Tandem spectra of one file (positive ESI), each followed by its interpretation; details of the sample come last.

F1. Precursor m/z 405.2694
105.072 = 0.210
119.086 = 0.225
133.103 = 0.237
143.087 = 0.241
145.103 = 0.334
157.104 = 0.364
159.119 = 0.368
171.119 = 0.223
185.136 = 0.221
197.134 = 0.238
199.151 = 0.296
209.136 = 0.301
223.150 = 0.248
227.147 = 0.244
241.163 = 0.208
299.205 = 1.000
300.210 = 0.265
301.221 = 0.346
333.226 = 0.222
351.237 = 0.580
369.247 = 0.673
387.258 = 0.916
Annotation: Tentative composition C24H37O5+. (p = 0.78). tR 4.3 min.
Peak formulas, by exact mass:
- 105.072 C8H9+
- 119.086 C9H11+
- 133.103 C10H13+
- 143.087 C11H11+
- 145.103 C11H13+
- 157.104 C12H13+
- 159.119 C12H15+
- 171.119 C13H15+
- 197.134 C15H17+
- 199.151 C15H19+
- 299.205 C20H27O2+ (C4H10O3 lost)
- 301.221 C20H29O2+ (C4H8O3 lost)
- 333.226 C24H29O+ (H8O4 lost)
- 351.237 C24H31O2+ (3 H2O lost)
- 369.247 C24H33O3+ (2 H2O lost)
- 387.258 C24H35O4+ (H2O lost)

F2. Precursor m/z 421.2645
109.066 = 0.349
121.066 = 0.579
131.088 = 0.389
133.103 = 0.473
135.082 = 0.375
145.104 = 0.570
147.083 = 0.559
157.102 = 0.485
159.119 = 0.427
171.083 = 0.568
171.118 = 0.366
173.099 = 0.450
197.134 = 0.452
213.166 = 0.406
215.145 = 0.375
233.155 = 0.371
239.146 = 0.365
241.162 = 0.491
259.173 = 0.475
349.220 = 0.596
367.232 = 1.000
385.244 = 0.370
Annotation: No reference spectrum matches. Tentative formulas, best first: C21H41O6S+ (100% of fragment height). Losses from the precursor: 2 H2O to 385.244, 3 H2O to 367.232. tR 4.3 min.

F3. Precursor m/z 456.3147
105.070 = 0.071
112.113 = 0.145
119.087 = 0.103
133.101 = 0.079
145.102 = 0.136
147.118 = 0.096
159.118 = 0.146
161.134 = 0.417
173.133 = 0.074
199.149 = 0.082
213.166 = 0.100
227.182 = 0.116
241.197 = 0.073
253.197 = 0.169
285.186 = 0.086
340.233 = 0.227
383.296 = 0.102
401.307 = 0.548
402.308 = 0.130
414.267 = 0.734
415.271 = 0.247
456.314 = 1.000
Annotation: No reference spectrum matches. Tentative formulas, best first: C28H42NO4+ (90% of fragment height). If right, neutral C28H41NO4, [M+H]+. Assuming C28H42NO4+: assigned ions: 414.267 C25H36NO4+, 401.307 C26H41O3+, 383.296 C26H39O2+, 285.186 C19H25O2+, 253.197 C19H25+, 241.197 C18H25+, 227.182 C17H23+, 213.166 C16H21+, 199.149 C15H19+, 173.133 C13H17+, 161.134 C12H17+, 159.118 C12H15+, 147.118 C11H15+, 145.102 C11H13+, 133.101 C10H13+, 119.087 C9H11+, 112.113 C7H14N+, 105.070 C8H9+. Losses from the precursor: C3H6 to 414.267. tR 4.7 min.

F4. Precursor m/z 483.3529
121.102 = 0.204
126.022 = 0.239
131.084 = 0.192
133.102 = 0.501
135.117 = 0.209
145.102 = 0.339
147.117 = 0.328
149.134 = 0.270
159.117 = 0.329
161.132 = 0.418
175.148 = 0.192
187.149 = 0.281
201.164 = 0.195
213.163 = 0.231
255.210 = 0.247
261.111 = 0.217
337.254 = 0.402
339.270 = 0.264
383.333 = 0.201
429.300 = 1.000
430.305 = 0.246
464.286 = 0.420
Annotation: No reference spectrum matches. No confident formula. Small ions: 149.134 C11H17+. tR 5.0 min.

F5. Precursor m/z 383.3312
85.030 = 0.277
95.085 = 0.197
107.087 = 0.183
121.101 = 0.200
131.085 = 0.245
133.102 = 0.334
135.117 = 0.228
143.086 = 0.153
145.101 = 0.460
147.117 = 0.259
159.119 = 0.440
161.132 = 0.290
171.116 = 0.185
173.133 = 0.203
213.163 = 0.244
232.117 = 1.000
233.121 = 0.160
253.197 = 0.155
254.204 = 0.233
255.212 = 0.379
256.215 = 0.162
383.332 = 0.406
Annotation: Ion formula C27H43O+; adduct and structure open. Class: Steroids and steroid derivatives. This scan alone may not settle the call. (p = 0.93). tR 5.0 min.
Peak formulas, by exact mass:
- 95.085 C7H11+
- 107.087 C8H11+
- 121.101 C9H13+
- 131.085 C10H11+
- 133.102 C10H13+
- 135.117 C10H15+
- 143.086 C11H11+
- 145.101 C11H13+
- 147.117 C11H15+
- 159.119 C12H15+
- 161.132 C12H17+
- 171.116 C13H15+
- 173.133 C13H17+
- 213.163 C16H21+ (C11H22O lost)
- 253.197 C19H25+ (C8H18O lost)
- 255.212 C19H27+ (C8H16O lost)
- 383.332 C27H43O+ (precursor)

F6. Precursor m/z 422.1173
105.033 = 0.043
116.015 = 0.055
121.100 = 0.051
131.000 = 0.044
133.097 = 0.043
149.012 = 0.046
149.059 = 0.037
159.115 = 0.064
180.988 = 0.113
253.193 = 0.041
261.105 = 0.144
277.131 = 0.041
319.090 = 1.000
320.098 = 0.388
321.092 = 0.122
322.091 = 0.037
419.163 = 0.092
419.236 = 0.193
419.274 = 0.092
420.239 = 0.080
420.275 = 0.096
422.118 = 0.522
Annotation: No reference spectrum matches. Tentative formulas, best first: C18H20N3O9+ (68% of fragment height). tR 5.4 min.

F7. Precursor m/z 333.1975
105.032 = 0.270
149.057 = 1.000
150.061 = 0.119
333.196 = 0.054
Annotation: Tentative composition C18H28NaO4+. The selected precursor is its M+2 isotope peak. (p = 0.50). tR 5.8 min.

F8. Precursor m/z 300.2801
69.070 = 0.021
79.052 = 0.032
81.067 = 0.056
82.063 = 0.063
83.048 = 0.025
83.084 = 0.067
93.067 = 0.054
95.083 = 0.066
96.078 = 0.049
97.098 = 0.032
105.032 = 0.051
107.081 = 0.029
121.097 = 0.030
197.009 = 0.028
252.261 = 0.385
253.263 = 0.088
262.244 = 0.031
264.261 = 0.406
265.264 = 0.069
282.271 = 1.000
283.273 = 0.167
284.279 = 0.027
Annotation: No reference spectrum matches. No confident formula. Losses from the precursor: H2O to 282.271, 2 H2O to 264.261. Small ions: 83.084 C6H11+. tR 6.3 min.

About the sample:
Source: Homo sapiens
MS platform: maXis
Preparation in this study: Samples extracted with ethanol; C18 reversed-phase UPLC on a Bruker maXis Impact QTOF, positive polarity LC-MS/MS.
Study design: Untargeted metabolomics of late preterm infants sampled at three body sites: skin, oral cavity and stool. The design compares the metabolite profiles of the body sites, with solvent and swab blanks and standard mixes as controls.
Method: C18 RP-UPLC maXis Impact positive mode
Material: feces
Clinical group: healthy late preterm infant
